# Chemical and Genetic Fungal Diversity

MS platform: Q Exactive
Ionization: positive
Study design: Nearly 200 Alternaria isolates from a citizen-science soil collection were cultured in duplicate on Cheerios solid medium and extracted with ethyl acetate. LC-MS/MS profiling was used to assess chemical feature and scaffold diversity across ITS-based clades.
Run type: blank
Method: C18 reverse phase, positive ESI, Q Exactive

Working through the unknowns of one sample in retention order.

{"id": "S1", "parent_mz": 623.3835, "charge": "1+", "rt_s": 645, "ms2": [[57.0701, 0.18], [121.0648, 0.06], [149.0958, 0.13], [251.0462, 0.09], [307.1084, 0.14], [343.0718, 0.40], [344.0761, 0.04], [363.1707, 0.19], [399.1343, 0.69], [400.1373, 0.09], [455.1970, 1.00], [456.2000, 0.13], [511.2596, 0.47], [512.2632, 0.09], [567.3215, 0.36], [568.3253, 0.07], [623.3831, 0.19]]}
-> Mass differences fit C4H8 to 567.3215. Fragments with one fitting formula: 149.0958 C10H13O+, 121.0648 C8H9O+, 57.0701 C4H9+. Tentative formulas, best first: C38H56O5P+, score 0.14. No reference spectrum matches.

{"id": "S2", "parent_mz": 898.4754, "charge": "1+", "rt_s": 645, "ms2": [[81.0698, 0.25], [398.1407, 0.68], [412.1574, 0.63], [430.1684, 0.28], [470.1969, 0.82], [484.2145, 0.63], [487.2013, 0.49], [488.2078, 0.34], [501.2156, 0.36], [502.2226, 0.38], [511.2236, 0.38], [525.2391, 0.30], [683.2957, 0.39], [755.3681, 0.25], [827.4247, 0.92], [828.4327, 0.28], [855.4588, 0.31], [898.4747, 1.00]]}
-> Fragments with one fitting formula: 81.0698 C6H9+. No confident formula. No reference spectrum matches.

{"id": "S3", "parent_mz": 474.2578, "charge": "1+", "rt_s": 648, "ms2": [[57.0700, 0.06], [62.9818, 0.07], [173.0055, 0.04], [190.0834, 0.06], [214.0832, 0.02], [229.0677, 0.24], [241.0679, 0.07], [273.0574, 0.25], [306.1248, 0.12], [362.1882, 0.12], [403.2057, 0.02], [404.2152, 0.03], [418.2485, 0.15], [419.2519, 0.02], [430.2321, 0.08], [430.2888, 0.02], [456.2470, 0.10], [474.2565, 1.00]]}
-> Mass differences fit H2O to 456.2470. Fragments with one fitting formula: 57.0700 C4H9+. No confident formula. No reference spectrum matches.
